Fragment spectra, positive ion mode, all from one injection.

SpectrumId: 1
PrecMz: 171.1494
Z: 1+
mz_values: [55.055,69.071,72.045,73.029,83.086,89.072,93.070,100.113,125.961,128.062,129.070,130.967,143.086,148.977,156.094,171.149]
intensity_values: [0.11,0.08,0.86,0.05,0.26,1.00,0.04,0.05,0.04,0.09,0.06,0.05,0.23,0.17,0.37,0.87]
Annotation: [M+H]+ of C9H18N2O; best candidate, uncertain: 3-Cyclohexyl-1,1-dimethylurea, CN(C)C(=O)NC1CCCCC1. Elutes at 566 s.
Fragment ions: m/z 171.149 C9H19N2O+ (precursor); m/z 100.113 C6H14N+ loss of C3H5NO; m/z 93.070 C7H9+ loss of C2H10N2O; m/z 89.072 C3H9N2O+ loss of C6H10; m/z 83.086 C6H11+ loss of C3H8N2O; m/z 72.045 C3H6NO+ loss of C6H13N; m/z 69.071 C5H9+; m/z 55.055 C4H7+
Chance of each structure for C9H18N2O [M+H]+: 3-Cyclohexyl-1,1-dimethylurea, CN(C)C(=O)NC1CCCCC1 (0.54); something else (0.46)

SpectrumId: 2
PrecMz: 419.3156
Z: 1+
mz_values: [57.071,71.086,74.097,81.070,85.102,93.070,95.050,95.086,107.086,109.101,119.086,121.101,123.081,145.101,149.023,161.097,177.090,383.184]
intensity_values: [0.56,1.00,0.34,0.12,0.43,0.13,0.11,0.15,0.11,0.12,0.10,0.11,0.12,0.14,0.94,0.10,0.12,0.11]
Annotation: C26H43O4+; most likely C26H42O4 as [M+H]+. No structure assigned. Likely class: Benzene and substituted derivatives. Elutes at 571 s.
Fragment ions: m/z 161.097 C11H13O+; m/z 149.023 C8H5O3+; m/z 145.101 C11H13+; m/z 123.081 C8H11O+; m/z 121.101 C9H13+; m/z 119.086 C9H11+; m/z 109.101 C8H13+; m/z 107.086 C8H11+; m/z 95.086 C7H11+; m/z 95.050 C6H7O+; m/z 93.070 C7H9+; m/z 85.102 C6H13+; m/z 81.070 C6H9+; m/z 71.086 C5H11+; m/z 57.071 C4H9+
Chance of each structure for C26H42O4 [M+H]+: Diisononyl phthalate, CC(C)CCCCCCOC(=O)c1ccccc1C(=O)OCCCCCCC(C)C (0.30); Maxacalcitol, C=C1C(=CC=C2CCCC3(C)C2CCC3C(C)OCCC(C)(C)O)CC(O)CC1O (0.29); Dinonyl phthalate, CCCCCCCCCOC(=O)c1ccccc1C(=O)OCCCCCCCCC (0.04); Bis(3,5,5-trimethylhexyl) phthalate, CC(CCOC(=O)c1ccccc1C(=O)OCCC(C)CC(C)(C)C)CC(C)(C)C (0.04); Octyl decyl phthalate, CCCCCCCCCCOC(=O)c1ccccc1C(=O)OCCCCCCCC (0.04); something else (0.29)

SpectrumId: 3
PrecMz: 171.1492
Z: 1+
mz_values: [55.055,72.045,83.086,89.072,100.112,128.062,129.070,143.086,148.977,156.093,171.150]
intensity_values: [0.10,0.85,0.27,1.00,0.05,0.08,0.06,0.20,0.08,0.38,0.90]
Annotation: [M+H]+ of C9H18N2O; best candidate, uncertain: 3-Cyclohexyl-1,1-dimethylurea, CN(C)C(=O)NC1CCCCC1. Elutes at 577 s.
Fragment ions: m/z 171.150 C9H19N2O+ (precursor); m/z 100.112 C6H14N+ loss of C3H5NO; m/z 89.072 C3H9N2O+ loss of C6H10; m/z 83.086 C6H11+ loss of C3H8N2O; m/z 72.045 C3H6NO+ loss of C6H13N; m/z 55.055 C4H7+
Chance of each structure for C9H18N2O [M+H]+: 3-Cyclohexyl-1,1-dimethylurea, CN(C)C(=O)NC1CCCCC1 (0.54); something else (0.46)

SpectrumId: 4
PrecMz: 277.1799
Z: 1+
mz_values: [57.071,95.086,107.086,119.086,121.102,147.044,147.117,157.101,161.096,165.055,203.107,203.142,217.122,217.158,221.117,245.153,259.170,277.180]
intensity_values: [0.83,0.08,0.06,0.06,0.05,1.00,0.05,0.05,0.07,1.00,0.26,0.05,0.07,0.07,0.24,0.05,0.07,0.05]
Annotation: [M+H]+ of C17H24O3; best candidate, uncertain: 3,5-Di-tert-butyl-4-hydroxycinnamic acid, (E)-, CC(C)(C)c1cc(C=CC(=O)O)cc(C(C)(C)C)c1O. Likely class: Cinnamic acids and derivatives. Elutes at 582 s.
Fragment ions: m/z 277.180 C17H25O3+ (precursor); m/z 259.170 C17H23O2+ loss of H2O; m/z 217.158 C15H21O+ loss of C2H4O2; m/z 217.122 C14H17O2+ loss of C3H8O; m/z 203.107 C13H15O2+ loss of C4H10O; m/z 165.055 C9H9O3+; m/z 161.096 C11H13O+; m/z 157.101 C12H13+; m/z 147.117 C11H15+; m/z 147.044 C9H7O2+; m/z 121.102 C9H13+; m/z 119.086 C9H11+; m/z 107.086 C8H11+; m/z 95.086 C7H11+; m/z 57.071 C4H9+
Chance of each structure for C17H24O3 [M+H]+: 3,5-Di-tert-butyl-4-hydroxycinnamic acid, (E)-, CC(C)(C)c1cc(C=CC(=O)O)cc(C(C)(C)C)c1O (0.68); 6,8-ditert-butyl-2-hydroxy-2,3-dihydrochromen-4-one, CC(C)(C)c1cc2c(c(C(C)(C)C)c1)OC(O)CC2=O (0.04); something else (0.28)

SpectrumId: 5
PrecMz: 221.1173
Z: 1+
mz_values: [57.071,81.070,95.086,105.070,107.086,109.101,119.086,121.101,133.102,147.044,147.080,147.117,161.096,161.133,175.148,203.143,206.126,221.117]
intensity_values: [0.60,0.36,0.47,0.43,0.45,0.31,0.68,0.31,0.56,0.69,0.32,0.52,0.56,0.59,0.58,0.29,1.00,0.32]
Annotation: C13H17O3+; most likely C13H16O3 as [M+H]+. No structure assigned. Elutes at 583 s.
Fragment ions: m/z 221.117 C13H17O3+ (precursor); m/z 161.096 C11H13O+ loss of C2H4O2; m/z 147.117 C11H15+ loss of C2H2O3; m/z 147.080 C10H11O+ loss of C3H6O2; m/z 147.044 C9H7O2+ loss of C4H10O; m/z 133.102 C10H13+ loss of C3H4O3; m/z 121.101 C9H13+; m/z 119.086 C9H11+; m/z 109.101 C8H13+; m/z 107.086 C8H11+; m/z 105.070 C8H9+; m/z 95.086 C7H11+; m/z 81.070 C6H9+; m/z 57.071 C4H9+

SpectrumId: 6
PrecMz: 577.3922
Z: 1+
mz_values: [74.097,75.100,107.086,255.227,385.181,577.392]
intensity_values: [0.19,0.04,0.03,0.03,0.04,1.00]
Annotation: Ion formula C28H58NaO10+; adduct and structure open. This ion alone may not settle the call. Elutes at 594 s.

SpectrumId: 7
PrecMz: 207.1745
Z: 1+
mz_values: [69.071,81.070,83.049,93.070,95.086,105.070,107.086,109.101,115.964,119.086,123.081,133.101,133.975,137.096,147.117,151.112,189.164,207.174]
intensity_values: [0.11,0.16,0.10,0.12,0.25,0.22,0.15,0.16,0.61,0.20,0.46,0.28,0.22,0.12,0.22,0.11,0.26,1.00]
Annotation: C14H23O+; most likely C14H22O as [M+H]+. No structure assigned. Elutes at 600 s.
Fragment ions: m/z 207.174 C14H23O+ (precursor); m/z 189.164 C14H21+ loss of H2O; m/z 151.112 C10H15O+ loss of C4H8; m/z 147.117 C11H15+ loss of C3H8O; m/z 137.096 C9H13O+ loss of C5H10; m/z 133.101 C10H13+ loss of C4H10O; m/z 123.081 C8H11O+ loss of C6H12; m/z 119.086 C9H11+ loss of C5H12O; m/z 109.101 C8H13+ loss of C6H10O; m/z 107.086 C8H11+; m/z 105.070 C8H9+; m/z 95.086 C7H11+; m/z 93.070 C7H9+; m/z 83.049 C5H7O+; m/z 81.070 C6H9+; m/z 69.071 C5H9+

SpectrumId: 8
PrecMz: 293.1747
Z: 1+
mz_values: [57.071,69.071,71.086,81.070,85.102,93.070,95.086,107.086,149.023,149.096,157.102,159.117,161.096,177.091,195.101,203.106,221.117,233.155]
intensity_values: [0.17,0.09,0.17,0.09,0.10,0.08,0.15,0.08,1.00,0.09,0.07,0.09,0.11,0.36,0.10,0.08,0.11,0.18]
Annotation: C17H25O4+; most likely C17H24O4 as [M+H]+. No structure assigned. Elutes at 601 s.
Fragment ions: m/z 233.155 C15H21O2+ loss of C2H4O2; m/z 221.117 C13H17O3+ loss of C4H8O; m/z 177.091 C11H13O2+; m/z 161.096 C11H13O+; m/z 159.117 C12H15+; m/z 157.102 C12H13+; m/z 149.096 C10H13O+; m/z 149.023 C8H5O3+; m/z 107.086 C8H11+; m/z 95.086 C7H11+; m/z 93.070 C7H9+; m/z 85.102 C6H13+; m/z 81.070 C6H9+; m/z 71.086 C5H11+; m/z 69.071 C5H9+; m/z 57.071 C4H9+

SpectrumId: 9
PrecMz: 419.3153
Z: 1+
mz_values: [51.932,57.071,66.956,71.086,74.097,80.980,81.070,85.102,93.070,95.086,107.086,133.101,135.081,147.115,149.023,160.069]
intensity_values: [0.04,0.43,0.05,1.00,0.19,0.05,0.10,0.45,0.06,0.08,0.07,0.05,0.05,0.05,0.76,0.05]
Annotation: C26H43O4+; most likely C26H42O4 as [M+H]+. No structure assigned. Likely class: Benzene and substituted derivatives. Elutes at 613 s.
Fragment ions: m/z 149.023 C8H5O3+; m/z 135.081 C9H11O+; m/z 133.101 C10H13+; m/z 107.086 C8H11+; m/z 95.086 C7H11+; m/z 93.070 C7H9+; m/z 85.102 C6H13+; m/z 81.070 C6H9+; m/z 71.086 C5H11+; m/z 57.071 C4H9+
Chance of each structure for C26H42O4 [M+H]+: Diisononyl phthalate, CC(C)CCCCCCOC(=O)c1ccccc1C(=O)OCCCCCCC(C)C (0.30); Bis(3,5,5-trimethylhexyl) phthalate, CC(CCOC(=O)c1ccccc1C(=O)OCCC(C)CC(C)(C)C)CC(C)(C)C (0.05); bis(2,4-dimethylheptyl) benzene-1,2-dicarboxylate, CCCC(C)CC(C)COC(=O)c1ccccc1C(=O)OCC(C)CC(C)CCC (0.03); something else (0.62)

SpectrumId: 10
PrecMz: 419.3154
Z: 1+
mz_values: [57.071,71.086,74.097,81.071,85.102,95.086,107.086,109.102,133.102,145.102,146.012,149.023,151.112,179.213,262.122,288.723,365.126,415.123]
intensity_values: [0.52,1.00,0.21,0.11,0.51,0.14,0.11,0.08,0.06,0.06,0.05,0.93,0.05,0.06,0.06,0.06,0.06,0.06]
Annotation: C26H43O4+; most likely C26H42O4 as [M+H]+. No structure assigned. Likely class: Benzene and substituted derivatives. Elutes at 618 s.
Fragment ions: m/z 151.112 C10H15O+; m/z 149.023 C8H5O3+; m/z 145.102 C11H13+; m/z 133.102 C10H13+; m/z 109.102 C8H13+; m/z 107.086 C8H11+; m/z 95.086 C7H11+; m/z 85.102 C6H13+; m/z 81.071 C6H9+; m/z 71.086 C5H11+; m/z 57.071 C4H9+
Chance of each structure for C26H42O4 [M+H]+: Diisononyl phthalate, CC(C)CCCCCCOC(=O)c1ccccc1C(=O)OCCCCCCC(C)C (0.30); Bis(3,5,5-trimethylhexyl) phthalate, CC(CCOC(=O)c1ccccc1C(=O)OCCC(C)CC(C)(C)C)CC(C)(C)C (0.05); bis(2,4-dimethylheptyl) benzene-1,2-dicarboxylate, CCCC(C)CC(C)COC(=O)c1ccccc1C(=O)OCC(C)CC(C)CCC (0.03); something else (0.62)

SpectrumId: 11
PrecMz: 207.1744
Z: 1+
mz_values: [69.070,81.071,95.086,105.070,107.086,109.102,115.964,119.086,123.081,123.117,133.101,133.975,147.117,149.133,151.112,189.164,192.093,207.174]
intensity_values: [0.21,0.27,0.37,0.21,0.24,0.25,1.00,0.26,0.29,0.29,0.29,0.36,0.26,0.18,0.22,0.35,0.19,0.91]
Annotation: C14H23O+; most likely C14H22O as [M+H]+. No structure assigned. Elutes at 621 s.
Fragment ions: m/z 207.174 C14H23O+ (precursor); m/z 189.164 C14H21+ loss of H2O; m/z 151.112 C10H15O+ loss of C4H8; m/z 149.133 C11H17+ loss of C3H6O; m/z 147.117 C11H15+ loss of C3H8O; m/z 133.101 C10H13+ loss of C4H10O; m/z 123.117 C9H15+ loss of C5H8O; m/z 123.081 C8H11O+ loss of C6H12; m/z 119.086 C9H11+ loss of C5H12O; m/z 109.102 C8H13+ loss of C6H10O; m/z 107.086 C8H11+; m/z 105.070 C8H9+; m/z 95.086 C7H11+; m/z 81.071 C6H9+; m/z 69.070 C5H9+

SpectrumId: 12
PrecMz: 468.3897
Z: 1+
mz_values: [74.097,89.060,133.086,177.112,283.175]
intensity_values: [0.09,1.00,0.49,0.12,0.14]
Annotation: C24H54NO7+; most likely C24H50O7 as [M+NH4]+. No structure assigned. Likely class: Organooxygen compounds. Elutes at 623 s.
Fragment ions: m/z 283.175 C12H27O7+
Chance of each structure for C24H50O7 [M+NH4]+: Hexaethylene glycol monododecyl ether, CCCCCCCCCCCCOCCOCCOCCOCCOCCOCCO (0.38); CCCCCCCCCCC(C)OCCOCCOCCOCCOCCOCCO (in silico) (0.05); something else (0.57)

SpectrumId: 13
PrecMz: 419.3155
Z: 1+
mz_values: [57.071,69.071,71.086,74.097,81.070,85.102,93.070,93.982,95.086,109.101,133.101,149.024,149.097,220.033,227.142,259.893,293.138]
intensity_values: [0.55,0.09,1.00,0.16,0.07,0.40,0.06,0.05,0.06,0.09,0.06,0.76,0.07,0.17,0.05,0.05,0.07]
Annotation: Tentatively Diisononyl phthalate, CC(C)CCCCCCOC(=O)c1ccccc1C(=O)OCCCCCCC(C)C or a related isomer (C26H42O4, [M+H]+). Likely class: Benzene and substituted derivatives. Elutes at 624 s.
Fragment ions: m/z 149.097 C10H13O+; m/z 149.024 C8H5O3+; m/z 133.101 C10H13+; m/z 109.101 C8H13+; m/z 95.086 C7H11+; m/z 93.070 C7H9+; m/z 85.102 C6H13+; m/z 81.070 C6H9+; m/z 71.086 C5H11+; m/z 69.071 C5H9+; m/z 57.071 C4H9+
Chance of each structure for C26H42O4 [M+H]+: Diisononyl phthalate, CC(C)CCCCCCOC(=O)c1ccccc1C(=O)OCCCCCCC(C)C (0.57); Dinonyl phthalate, CCCCCCCCCOC(=O)c1ccccc1C(=O)OCCCCCCCCC (0.05); Bis(3,5,5-trimethylhexyl) phthalate, CC(CCOC(=O)c1ccccc1C(=O)OCCC(C)CC(C)(C)C)CC(C)(C)C (0.05); Maxacalcitol, C=C1C(=CC=C2CCCC3(C)C2CCC3C(C)OCCC(C)(C)O)CC(O)CC1O (0.04); something else (0.29)

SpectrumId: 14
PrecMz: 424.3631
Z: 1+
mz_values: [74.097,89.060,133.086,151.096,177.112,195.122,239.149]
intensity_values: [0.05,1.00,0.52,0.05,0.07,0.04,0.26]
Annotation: [M+NH4]+ of C22H46O6; probably Laureth-5, CCCCCCCCCCCCOCCOCCOCCOCCOCCO or a near isomer. Likely class: Organooxygen compounds. Elutes at 624 s.
Fragment ions: m/z 239.149 C10H23O6+; m/z 195.122 C8H19O5+; m/z 151.096 C6H15O4+
Chance of each structure for C22H46O6 [M+NH4]+: Laureth-5, CCCCCCCCCCCCOCCOCCOCCOCCOCCO (0.49); CCCCCCCCCCC(C)OCCOCCOCCOCCOCCO (0.17); CCCCCCCCCC(CC)OCCOCCOCCOCCOCCO (0.09); CCCCCCCC(CCCC)OCCOCCOCCOCCOCCO (0.04); something else (0.21)

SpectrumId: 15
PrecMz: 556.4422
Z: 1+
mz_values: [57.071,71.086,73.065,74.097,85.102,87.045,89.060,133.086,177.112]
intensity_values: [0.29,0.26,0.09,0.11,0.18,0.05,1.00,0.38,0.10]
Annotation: [M+NH4]+ of C28H58O9; probably Octaethylene glycol monododecyl ether, CCCCCCCCCCCCOCCOCCOCCOCCOCCOCCOCCOCCO or a near isomer. Likely class: Organooxygen compounds. Elutes at 627 s.
Fragment ions: m/z 177.112 C8H17O4+; m/z 133.086 C6H13O3+; m/z 89.060 C4H9O2+; m/z 87.045 C4H7O2+; m/z 85.102 C6H13+; m/z 73.065 C4H9O+; m/z 71.086 C5H11+; m/z 57.071 C4H9+
Chance of each structure for C28H58O9 [M+NH4]+: Octaethylene glycol monododecyl ether, CCCCCCCCCCCCOCCOCCOCCOCCOCCOCCOCCOCCO (0.74); something else (0.26)

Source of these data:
Source given for the study: environmental samples
Instrument: Q Exactive HF
Preparation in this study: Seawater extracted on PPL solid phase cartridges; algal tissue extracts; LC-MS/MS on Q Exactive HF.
Run details: extract: PPL solid phase extraction; water position: Mid_water; setting: kelp forest site 2; material: seawater dissolved organic matter
Project: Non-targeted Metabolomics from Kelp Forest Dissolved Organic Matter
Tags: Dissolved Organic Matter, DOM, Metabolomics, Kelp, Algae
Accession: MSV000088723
